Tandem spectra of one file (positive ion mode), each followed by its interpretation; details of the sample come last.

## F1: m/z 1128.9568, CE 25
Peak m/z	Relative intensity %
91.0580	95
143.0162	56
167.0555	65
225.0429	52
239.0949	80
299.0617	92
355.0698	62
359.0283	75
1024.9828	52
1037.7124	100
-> Unassigned.

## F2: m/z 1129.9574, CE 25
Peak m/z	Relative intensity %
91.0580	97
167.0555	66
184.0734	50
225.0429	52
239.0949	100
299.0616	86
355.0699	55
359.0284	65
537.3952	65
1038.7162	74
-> Unassigned.

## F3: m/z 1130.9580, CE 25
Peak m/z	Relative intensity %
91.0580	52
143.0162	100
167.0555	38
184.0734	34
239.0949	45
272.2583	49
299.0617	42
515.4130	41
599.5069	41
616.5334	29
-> No annotation.

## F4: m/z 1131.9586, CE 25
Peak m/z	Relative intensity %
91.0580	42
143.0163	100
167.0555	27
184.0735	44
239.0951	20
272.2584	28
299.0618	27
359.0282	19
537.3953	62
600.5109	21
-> No annotation.

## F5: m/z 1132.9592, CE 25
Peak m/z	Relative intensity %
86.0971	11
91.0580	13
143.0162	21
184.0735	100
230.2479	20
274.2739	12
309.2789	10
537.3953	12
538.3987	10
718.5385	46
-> Small ions: 86.0971 C5H12N+.

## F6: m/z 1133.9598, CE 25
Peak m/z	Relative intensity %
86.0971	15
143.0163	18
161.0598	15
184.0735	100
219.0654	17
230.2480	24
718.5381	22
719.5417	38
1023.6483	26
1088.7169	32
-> Small ions: 86.0971 C5H12N+.

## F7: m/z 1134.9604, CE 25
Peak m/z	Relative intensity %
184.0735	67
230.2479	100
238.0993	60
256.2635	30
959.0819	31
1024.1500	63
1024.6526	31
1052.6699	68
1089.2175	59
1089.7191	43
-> Unknown.

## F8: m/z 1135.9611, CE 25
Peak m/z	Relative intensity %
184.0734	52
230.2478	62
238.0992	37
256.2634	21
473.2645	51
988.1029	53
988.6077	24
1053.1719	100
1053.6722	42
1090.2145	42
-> Unassigned.

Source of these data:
Organism: Mus musculus
Mass spectrometer: Thermo Q Exactive Plus Orbitrap
Material: liver
Time: 12 weeks
Treatment: vehicle (PBS)
Sample metadata: sample source: Liver; condition: PBS
Data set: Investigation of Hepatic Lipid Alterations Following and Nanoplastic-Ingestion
